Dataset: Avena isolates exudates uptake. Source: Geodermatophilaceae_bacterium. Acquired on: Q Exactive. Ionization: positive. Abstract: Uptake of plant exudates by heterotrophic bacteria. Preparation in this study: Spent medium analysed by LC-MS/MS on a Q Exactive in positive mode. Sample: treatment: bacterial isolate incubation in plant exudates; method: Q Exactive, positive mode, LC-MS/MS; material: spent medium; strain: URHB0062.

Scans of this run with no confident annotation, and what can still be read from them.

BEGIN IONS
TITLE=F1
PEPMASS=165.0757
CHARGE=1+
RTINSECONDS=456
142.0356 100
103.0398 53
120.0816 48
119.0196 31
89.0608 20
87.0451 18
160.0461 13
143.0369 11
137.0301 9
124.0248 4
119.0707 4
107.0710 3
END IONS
Low-mass fragments fit 103.0398 C4H7O3+, 89.0608 C4H9O2+, 87.0451 C4H7O2+. Often a marker: 89.0608 (polyethylene glycol unit); isomers are possible.

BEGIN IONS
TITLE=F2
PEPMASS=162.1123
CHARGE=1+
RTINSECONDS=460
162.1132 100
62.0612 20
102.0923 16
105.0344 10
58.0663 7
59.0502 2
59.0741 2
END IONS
Low-mass fragments fit 102.0923 C5H12NO+.

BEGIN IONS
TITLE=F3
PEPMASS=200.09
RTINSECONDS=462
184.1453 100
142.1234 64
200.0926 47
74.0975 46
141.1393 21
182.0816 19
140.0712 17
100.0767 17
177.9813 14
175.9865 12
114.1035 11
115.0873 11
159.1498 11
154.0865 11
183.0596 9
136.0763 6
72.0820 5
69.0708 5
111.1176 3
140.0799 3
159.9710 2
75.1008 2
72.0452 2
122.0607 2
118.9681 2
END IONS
Low-mass fragments fit 100.0767 C5H10NO+, 74.0975 C4H12N+.

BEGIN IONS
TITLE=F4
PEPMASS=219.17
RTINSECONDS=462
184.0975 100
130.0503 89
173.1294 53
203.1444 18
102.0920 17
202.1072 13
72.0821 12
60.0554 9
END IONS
Low-mass fragments fit 173.1294 C8H17N2O2+, 102.0920 C5H12NO+.

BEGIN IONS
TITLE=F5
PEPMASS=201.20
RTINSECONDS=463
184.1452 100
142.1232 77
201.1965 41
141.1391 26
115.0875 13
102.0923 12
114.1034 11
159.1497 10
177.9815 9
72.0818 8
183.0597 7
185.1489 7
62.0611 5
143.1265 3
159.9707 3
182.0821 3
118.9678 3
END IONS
No annotation.

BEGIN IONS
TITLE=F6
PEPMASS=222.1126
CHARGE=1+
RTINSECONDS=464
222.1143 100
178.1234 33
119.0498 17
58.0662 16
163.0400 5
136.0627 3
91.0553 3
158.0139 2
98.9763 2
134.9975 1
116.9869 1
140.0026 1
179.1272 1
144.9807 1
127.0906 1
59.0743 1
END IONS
Low-mass fragments fit 91.0553 C7H7+.

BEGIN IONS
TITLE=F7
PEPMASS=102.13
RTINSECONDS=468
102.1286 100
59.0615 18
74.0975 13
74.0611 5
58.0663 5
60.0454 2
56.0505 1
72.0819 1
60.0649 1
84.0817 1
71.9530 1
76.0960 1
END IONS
Unknown.

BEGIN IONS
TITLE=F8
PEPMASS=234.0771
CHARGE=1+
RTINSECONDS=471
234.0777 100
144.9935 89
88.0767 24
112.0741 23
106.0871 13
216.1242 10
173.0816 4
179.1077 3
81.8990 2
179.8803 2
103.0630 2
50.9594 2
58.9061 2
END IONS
Unknown.

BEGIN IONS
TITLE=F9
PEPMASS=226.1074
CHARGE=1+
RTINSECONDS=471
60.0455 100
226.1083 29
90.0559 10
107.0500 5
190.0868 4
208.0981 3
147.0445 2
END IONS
Low-mass fragments fit 107.0500 C7H7O+, 90.0559 C3H8NO2+.

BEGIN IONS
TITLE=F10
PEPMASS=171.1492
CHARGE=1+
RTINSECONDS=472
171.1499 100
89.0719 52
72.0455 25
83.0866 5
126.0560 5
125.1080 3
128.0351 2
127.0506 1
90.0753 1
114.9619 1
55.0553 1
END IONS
Low-mass fragments fit 125.1080 C7H13N2+, 89.0719 C3H9N2O+, 83.0866 C6H11+.

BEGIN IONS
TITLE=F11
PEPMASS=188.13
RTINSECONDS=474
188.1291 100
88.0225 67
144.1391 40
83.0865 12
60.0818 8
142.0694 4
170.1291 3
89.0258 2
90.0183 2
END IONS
Low-mass fragments fit 144.1391 C8H18NO+, 83.0865 C6H11+.

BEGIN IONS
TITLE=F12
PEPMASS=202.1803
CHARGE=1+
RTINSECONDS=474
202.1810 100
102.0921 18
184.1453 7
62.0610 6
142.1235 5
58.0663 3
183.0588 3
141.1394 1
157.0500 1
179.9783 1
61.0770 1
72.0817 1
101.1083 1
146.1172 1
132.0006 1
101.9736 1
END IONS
Low-mass fragments fit 142.1235 C8H16NO+, 141.1394 C8H17N2+, 102.0921 C5H12NO+, 62.0610 C2H8NO+.

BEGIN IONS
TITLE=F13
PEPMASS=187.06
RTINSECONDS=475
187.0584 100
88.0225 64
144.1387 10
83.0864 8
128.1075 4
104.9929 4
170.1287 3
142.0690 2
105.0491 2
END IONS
Low-mass fragments fit 83.0864 C6H11+.

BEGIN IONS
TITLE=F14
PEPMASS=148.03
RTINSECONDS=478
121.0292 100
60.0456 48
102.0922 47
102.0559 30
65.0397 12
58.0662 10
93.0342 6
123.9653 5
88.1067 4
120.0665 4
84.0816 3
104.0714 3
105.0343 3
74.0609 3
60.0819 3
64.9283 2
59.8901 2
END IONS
Low-mass fragments fit 102.0559 C4H8NO2+.

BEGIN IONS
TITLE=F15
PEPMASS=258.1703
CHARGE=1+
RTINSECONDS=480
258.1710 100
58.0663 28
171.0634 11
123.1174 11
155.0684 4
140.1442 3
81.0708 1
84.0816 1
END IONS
Low-mass fragments fit 140.1442 C9H18N+, 123.1174 C9H15+.

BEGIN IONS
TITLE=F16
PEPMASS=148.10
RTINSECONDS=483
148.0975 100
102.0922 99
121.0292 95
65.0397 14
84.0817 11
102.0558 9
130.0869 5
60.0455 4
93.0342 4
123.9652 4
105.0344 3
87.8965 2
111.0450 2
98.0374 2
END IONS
Low-mass fragments fit 84.0817 C5H10N+.

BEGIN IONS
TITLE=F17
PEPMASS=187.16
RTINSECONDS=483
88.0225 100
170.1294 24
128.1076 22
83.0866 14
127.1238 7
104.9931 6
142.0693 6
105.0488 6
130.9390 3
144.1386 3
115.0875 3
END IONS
Unknown.

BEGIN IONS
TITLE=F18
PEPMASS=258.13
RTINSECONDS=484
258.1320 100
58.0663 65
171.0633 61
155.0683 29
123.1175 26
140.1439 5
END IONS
Unknown.

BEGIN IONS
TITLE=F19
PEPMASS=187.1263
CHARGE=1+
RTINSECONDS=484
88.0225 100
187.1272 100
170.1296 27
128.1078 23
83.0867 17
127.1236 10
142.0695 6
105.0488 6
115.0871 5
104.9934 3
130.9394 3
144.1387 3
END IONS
Low-mass fragments fit 127.1236 C7H15N2+.
